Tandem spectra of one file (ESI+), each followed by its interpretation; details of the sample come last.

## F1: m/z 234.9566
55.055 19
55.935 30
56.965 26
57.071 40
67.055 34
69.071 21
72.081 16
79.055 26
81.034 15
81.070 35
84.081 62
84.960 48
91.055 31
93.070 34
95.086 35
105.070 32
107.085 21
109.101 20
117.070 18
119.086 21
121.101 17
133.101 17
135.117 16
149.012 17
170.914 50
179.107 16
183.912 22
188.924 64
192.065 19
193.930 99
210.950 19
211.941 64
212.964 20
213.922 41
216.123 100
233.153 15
Probably not a sample metabolite as such: iron adduct ion, FeC5H8N2O3Cl+. Retention 50 s.

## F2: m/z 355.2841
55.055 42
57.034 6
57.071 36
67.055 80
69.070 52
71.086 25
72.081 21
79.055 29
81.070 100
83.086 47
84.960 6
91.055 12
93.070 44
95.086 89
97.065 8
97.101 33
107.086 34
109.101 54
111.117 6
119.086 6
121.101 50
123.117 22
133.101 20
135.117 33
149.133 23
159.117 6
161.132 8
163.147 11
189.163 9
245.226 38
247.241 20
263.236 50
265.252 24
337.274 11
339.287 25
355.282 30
C21H39O4+; most likely C21H38O4 as [M+H]+. No structure assigned. Retention 52 s.
Peak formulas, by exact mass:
- 55.055 C4H7+
- 57.034 C3H5O+
- 57.071 C4H9+
- 67.055 C5H7+
- 69.070 C5H9+
- 71.086 C5H11+
- 79.055 C6H7+
- 81.070 C6H9+
- 83.086 C6H11+
- 91.055 C7H7+
- 93.070 C7H9+
- 95.086 C7H11+
- 97.065 C6H9O+
- 97.101 C7H13+
- 107.086 C8H11+
- 109.101 C8H13+
- 111.117 C8H15+
- 119.086 C9H11+
- 121.101 C9H13+
- 123.117 C9H15+
- 133.101 C10H13+
- 135.117 C10H15+
- 149.133 C11H17+
- 159.117 C12H15+
- 245.226 C18H29+
- 247.241 C18H31+
- 263.236 C18H31O+ (C3H8O3 lost)
- 265.252 C18H33O+ (C3H6O3 lost)
- 337.274 C21H37O3+ (H2O lost)
- 355.282 precursor

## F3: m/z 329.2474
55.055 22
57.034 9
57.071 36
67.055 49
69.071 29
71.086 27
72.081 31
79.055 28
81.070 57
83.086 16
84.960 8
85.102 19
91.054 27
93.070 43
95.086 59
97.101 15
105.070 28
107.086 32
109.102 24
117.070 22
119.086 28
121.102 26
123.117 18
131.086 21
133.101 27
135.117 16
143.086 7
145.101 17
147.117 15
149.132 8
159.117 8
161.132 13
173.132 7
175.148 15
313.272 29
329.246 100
Low-mass fragments fit 173.132 C13H17+, 161.132 C12H17+, 159.117 C12H15+, 149.132 C11H17+, 147.117 C11H15+, 145.101 C11H13+, 143.086 C11H11+, 135.117 C10H15+, 133.101 C10H13+, 131.086 C10H11+, 123.117 C9H15+, 121.102 C9H13+, 119.086 C9H11+, 117.070 C9H9+, 109.102 C8H13+, 107.086 C8H11+, 105.070 C8H9+, 97.101 C7H13+, 95.086 C7H11+, 93.070 C7H9+, 91.054 C7H7+, 85.102 C6H13+, 83.086 C6H11+, 81.070 C6H9+, 79.055 C6H7+, 72.081 C4H10N+, 71.086 C5H11+, 69.071 C5H9+, 67.055 C5H7+, 57.071 C4H9+, 57.034 C3H5O+, 55.055 C4H7+. No formula scored well. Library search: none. Retention 53 s.

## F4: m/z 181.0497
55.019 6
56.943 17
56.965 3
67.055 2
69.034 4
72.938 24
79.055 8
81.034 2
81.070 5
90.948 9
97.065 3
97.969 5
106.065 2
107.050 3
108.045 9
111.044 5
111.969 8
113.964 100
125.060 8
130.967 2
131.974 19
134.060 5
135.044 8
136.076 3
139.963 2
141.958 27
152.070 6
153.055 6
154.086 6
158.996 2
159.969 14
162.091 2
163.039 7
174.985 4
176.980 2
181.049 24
Tentative composition C9H9O4+. This spectrum alone may not be enough to confirm it. Much of the strong signal is not assigned to this ion. Retention 54 s.

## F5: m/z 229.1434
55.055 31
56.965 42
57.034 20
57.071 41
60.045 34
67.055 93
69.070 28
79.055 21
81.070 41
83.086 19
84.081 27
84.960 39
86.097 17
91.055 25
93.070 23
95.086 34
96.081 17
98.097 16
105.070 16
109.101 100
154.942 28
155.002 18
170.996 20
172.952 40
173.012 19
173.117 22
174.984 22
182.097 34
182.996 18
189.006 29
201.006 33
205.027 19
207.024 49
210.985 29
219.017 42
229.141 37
Neutral losses: C6H10O4 to 83.086. Low-mass fragments fit 109.101 C8H13+, 98.097 C6H12N+, 96.081 C6H10N+, 95.086 C7H11+, 93.070 C7H9+, 86.097 C5H12N+, 84.081 C5H10N+, 83.086 C6H11+, 81.070 C6H9+, 79.055 C6H7+, 69.070 C5H9+, 67.055 C5H7+, 57.071 C4H9+, 57.034 C3H5O+, 55.055 C4H7+. No formula scored well. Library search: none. Retention 58 s.

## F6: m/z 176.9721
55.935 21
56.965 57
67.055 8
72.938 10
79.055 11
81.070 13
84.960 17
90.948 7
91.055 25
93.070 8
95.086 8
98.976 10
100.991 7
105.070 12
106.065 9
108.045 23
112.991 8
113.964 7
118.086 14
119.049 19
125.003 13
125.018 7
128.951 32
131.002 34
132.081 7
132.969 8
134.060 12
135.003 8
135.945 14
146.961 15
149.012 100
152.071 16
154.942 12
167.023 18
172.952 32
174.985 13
Probably not a sample metabolite as such: iron adduct ion, FeC4H6N2ONa+. A better scan would help confirm this. Retention 67 s.

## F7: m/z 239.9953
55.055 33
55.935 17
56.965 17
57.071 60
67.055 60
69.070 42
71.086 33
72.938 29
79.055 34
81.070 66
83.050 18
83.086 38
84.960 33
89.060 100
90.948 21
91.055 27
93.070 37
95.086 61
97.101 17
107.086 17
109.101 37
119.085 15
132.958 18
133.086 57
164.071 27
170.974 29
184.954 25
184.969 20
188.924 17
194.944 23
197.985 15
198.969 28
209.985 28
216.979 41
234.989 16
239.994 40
Reads as inorganic or metal-containing ion. Retention 93 s.

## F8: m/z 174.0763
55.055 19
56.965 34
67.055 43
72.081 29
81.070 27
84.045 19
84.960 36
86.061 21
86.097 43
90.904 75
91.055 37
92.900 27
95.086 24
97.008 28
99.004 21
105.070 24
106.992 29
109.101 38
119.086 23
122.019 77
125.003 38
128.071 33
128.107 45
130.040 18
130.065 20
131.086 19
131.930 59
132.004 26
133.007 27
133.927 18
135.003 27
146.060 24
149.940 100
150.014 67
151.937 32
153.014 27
Tentative composition C7H12NO4+. A better scan would help confirm this. Much of the strong signal is not assigned to this ion. Retention 107 s.

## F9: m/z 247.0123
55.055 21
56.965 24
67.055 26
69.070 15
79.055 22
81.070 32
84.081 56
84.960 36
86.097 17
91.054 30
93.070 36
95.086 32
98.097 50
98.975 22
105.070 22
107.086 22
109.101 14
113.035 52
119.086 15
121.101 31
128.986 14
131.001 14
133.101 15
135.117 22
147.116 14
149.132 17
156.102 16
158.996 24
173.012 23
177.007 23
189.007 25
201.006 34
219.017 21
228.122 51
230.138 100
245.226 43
Neutral losses: CO to 219.017, CH2O2 to 201.006, C2H2O3 to 173.012, C6H10O5 to 84.960. Low-mass fragments fit 113.035 C4H5N2O2+, 67.055 C5H7+, 55.055 C4H7+. No formula scored well. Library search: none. Retention 109 s.

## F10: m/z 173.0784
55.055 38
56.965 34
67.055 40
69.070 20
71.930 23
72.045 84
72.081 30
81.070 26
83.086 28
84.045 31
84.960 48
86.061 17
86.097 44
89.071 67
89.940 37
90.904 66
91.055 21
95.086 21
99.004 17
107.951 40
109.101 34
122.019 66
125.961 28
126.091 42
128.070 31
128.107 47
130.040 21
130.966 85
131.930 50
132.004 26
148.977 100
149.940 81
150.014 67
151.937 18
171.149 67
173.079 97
No formula scored well. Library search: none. Retention 116 s.

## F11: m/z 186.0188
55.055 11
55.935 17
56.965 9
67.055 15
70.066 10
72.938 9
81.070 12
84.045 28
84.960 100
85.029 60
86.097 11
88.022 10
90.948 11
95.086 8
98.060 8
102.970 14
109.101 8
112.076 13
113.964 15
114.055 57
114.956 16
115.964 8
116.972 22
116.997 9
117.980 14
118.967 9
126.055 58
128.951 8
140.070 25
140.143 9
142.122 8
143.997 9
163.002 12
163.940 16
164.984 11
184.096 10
Reads as inorganic or metal-containing ion. A better scan would help confirm this. Retention 126 s.

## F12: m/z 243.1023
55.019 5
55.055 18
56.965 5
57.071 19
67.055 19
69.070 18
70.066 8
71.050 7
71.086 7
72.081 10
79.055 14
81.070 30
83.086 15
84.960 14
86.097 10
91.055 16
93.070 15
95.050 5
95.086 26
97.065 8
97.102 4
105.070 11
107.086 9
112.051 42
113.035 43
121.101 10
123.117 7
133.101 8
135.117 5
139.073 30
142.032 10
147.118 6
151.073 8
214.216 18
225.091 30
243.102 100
Neutral losses: H2O to 225.091. Low-mass fragments fit 133.101 C10H13+, 121.101 C9H13+, 112.051 C4H6N3O+, 107.086 C8H11+, 105.070 C8H9+, 97.065 C6H9O+, 95.086 C7H11+, 95.050 C6H7O+, 93.070 C7H9+, 91.055 C7H7+, 86.097 C5H12N+, 81.070 C6H9+, 79.055 C6H7+, 72.081 C4H10N+, 71.086 C5H11+, 71.050 C4H7O+, 70.066 C4H8N+, 69.070 C5H9+, 67.055 C5H7+, 57.071 C4H9+, 55.055 C4H7+, 55.019 C3H3O+. No formula scored well. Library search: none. Retention 129 s.

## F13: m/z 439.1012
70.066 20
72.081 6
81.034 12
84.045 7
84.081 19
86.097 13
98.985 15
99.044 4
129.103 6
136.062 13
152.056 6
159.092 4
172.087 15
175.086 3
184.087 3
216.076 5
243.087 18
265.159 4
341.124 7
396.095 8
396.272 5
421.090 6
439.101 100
C17H20N4O8P+; most likely C17H19N4O8P as [M+H]+. No structure assigned. A better scan would help confirm this. Retention 130 s.
Possible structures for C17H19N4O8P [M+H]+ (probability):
- Cc1cc2nc3c(O)nc(=O)nc-3n(CC(O)C(O)C3COP(=O)(O)O3)c2cc1C 0.14
- Cc1cc2nc3c(=O)[nH]c(=O)nc-3n(CC(O)C3OP(=O)(O)OCC3O)c2cc1C (in silico) 0.03
- Cc1cc2nc3c(=O)[nH]c(=O)nc-3n(C=CC(O)C(O)COP(=O)(O)O)c2cc1C (in silico) 0.03
- not listed 0.80
Peak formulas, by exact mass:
- 70.066 C4H8N+
- 72.081 C4H10N+
- 81.034 C5H5O+
- 84.045 C4H6NO+
- 84.081 C5H10N+
- 86.097 C5H12N+
- 98.985 H4O4P+
- 99.044 C5H7O2+
- 129.103 C6H13N2O+
- 152.056 C4H10NO5+
- 159.092 C10H11N2+
- 172.087 C10H10N3+
- 184.087 C11H10N3+
- 341.124 C17H17N4O4+ (H3PO4 lost)
- 396.095 C16H19N3O7P+ (HNCO lost)
- 421.090 C17H18N4O7P+ (H2O lost)
- 439.101 precursor

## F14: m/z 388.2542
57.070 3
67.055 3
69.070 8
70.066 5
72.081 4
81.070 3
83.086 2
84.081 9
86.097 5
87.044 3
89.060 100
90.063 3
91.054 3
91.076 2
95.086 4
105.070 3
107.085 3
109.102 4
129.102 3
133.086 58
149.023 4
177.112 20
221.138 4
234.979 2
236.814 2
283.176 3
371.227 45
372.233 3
[M+NH4]+ of C16H34O9, probably Octaethylene glycol, OCCOCCOCCOCCOCCOCCOCCOCCO. Retention 134 s.
Possible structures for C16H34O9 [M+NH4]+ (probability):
- Octaethylene glycol, OCCOCCOCCOCCOCCOCCOCCOCCO 0.88
- not listed 0.12
Peak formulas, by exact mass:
- 69.070 C5H9+
- 89.060 C4H9O2+ (piece *CCOCCO)
- 95.086 C7H11+
- 133.086 C6H13O3+ (piece *CCOCCOCCO)
- 177.112 C8H17O4+ (piece *CCOCCOCCOCCO)
- 371.227 C16H35O9+ (NH3 lost)

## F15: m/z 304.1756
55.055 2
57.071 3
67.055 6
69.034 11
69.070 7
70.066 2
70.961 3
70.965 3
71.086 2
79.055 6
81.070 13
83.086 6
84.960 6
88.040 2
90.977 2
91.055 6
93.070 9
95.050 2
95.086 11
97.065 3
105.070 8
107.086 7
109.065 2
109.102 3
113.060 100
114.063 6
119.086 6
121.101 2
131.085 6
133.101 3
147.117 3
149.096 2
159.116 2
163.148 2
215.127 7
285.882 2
[M+NH4]+ of C14H22O6; best candidate, uncertain: C=C(C)C(=O)OCCOCCOCCOC(=O)C(=C)C. Retention 136 s.
Possible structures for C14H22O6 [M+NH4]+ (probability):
- C=C(C)C(=O)OCCOCCOCCOC(=O)C(=C)C 0.51
- not listed 0.49
Peak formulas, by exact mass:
- 67.055 C5H7+
- 69.034 C4H5O+
- 69.070 C5H9+
- 79.055 C6H7+
- 81.070 C6H9+
- 83.086 C6H11+
- 91.055 C7H7+
- 93.070 C7H9+
- 95.086 C7H11+
- 105.070 C8H9+
- 107.086 C8H11+
- 113.060 C6H9O2+
- 119.086 C9H11+
- 131.085 C10H11+
- 215.127 C11H19O4+ (C3H7NO2 lost)

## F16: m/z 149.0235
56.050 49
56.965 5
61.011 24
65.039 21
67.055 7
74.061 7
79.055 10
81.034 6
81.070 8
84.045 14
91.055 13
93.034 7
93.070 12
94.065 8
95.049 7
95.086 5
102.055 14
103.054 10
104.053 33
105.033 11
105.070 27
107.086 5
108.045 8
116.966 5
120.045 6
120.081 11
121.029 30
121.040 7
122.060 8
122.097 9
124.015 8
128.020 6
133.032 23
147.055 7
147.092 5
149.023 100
Neutral losses: CO to 121.029, CO2 to 105.033. Low-mass fragments fit 102.055 C4H8NO2+, 93.034 C6H5O+, 84.045 C4H6NO+, 74.061 C3H8NO+, 65.039 C5H5+. No formula scored well. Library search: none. Retention 136 s.

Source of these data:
MS platform: Q Exactive Plus
Run type: blank
Method: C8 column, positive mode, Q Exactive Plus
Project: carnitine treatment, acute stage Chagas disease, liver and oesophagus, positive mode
